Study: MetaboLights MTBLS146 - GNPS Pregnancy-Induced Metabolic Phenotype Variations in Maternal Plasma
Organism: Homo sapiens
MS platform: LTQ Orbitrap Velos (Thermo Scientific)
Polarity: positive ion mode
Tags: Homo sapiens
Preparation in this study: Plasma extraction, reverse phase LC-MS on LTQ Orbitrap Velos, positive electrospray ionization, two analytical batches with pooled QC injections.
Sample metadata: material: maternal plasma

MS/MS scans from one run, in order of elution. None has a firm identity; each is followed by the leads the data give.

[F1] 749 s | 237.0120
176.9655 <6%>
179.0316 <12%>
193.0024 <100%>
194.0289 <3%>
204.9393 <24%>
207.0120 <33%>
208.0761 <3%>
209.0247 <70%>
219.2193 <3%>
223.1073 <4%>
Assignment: Likely inorganic or metal-containing ion. A better scan would help confirm this. Estimated probability 0.78.

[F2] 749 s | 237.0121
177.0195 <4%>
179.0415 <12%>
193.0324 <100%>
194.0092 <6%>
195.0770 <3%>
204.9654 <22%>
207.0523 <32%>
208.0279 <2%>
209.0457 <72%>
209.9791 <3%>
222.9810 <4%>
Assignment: Likely inorganic or metal-containing ion. A better scan would help confirm this. Estimated probability 0.78.

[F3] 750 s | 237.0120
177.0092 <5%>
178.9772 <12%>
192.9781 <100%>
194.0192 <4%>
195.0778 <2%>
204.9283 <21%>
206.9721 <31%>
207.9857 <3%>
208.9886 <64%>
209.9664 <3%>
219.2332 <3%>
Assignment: Likely inorganic or metal-containing ion. Estimated probability 0.80.

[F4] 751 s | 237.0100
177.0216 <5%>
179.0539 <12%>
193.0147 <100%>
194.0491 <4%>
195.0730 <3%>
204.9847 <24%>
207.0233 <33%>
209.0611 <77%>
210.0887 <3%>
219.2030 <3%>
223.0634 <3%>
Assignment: Likely inorganic or metal-containing ion. A better scan would help confirm this. Estimated probability 0.78.

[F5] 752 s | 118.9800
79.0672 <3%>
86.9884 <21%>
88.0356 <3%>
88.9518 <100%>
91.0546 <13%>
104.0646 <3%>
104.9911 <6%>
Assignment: Likely inorganic or metal-containing ion. A better scan would help confirm this. Estimated probability 0.78.

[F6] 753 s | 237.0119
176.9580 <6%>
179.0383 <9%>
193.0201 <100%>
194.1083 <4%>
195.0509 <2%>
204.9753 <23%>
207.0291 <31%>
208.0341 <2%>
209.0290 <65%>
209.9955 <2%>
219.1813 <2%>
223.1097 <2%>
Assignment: Likely inorganic or metal-containing ion. A better scan would help confirm this. Estimated probability 0.78.

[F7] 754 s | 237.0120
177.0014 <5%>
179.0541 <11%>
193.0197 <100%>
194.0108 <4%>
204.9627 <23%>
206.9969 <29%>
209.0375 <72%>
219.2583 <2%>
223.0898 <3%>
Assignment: Likely inorganic or metal-containing ion. A better scan would help confirm this. Estimated probability 0.77.

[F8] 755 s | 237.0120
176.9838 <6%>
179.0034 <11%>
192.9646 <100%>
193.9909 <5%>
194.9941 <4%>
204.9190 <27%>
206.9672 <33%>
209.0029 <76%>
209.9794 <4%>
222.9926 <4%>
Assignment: Likely inorganic or metal-containing ion. A better scan would help confirm this. Estimated probability 0.78.

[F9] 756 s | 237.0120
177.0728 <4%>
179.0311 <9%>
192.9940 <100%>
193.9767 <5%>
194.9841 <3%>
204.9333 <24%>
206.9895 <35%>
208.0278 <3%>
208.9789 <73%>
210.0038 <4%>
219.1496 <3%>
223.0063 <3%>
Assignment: Likely inorganic or metal-containing ion. A better scan would help confirm this. Estimated probability 0.78.

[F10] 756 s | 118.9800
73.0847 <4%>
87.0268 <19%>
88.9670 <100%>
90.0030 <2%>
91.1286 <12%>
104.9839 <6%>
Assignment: Likely inorganic or metal-containing ion. A better scan would help confirm this. Estimated probability 0.78.

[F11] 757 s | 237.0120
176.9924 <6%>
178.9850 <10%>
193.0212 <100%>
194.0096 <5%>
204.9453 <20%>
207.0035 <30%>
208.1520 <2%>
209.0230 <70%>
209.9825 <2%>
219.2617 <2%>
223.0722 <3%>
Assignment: Likely inorganic or metal-containing ion. A better scan would help confirm this. Estimated probability 0.78.

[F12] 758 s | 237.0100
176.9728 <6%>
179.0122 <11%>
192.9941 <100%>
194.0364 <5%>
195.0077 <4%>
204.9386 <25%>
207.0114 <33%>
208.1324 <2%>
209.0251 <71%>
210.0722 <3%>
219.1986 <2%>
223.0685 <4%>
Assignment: Likely inorganic or metal-containing ion. A better scan would help confirm this. Estimated probability 0.77.

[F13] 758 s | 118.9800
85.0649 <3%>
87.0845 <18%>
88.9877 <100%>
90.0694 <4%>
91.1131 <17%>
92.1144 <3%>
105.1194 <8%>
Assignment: Likely inorganic or metal-containing ion. A better scan would help confirm this. Estimated probability 0.78.

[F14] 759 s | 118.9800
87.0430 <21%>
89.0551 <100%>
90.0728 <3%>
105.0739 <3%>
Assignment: Likely inorganic or metal-containing ion. A better scan would help confirm this. Estimated probability 0.78.

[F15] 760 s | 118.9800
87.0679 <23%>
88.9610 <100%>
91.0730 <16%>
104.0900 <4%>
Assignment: Likely inorganic or metal-containing ion. A better scan would help confirm this. Estimated probability 0.78.

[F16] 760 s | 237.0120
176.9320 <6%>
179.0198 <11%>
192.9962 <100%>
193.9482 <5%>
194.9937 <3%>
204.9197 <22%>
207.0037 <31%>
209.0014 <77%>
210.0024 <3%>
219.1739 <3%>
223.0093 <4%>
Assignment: Likely inorganic or metal-containing ion. A better scan would help confirm this. Estimated probability 0.78.

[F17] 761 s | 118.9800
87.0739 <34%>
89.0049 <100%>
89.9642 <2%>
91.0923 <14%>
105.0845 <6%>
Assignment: Likely inorganic or metal-containing ion. A better scan would help confirm this. Estimated probability 0.78.

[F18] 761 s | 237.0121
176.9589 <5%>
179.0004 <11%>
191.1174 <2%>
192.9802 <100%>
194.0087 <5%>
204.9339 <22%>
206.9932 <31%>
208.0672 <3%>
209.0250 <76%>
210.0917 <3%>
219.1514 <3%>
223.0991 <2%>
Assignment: Likely inorganic or metal-containing ion. A better scan would help confirm this. Estimated probability 0.73.

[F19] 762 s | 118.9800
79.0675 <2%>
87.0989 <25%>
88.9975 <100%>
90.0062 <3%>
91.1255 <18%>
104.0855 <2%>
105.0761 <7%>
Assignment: Likely inorganic or metal-containing ion. A better scan would help confirm this. Estimated probability 0.78.
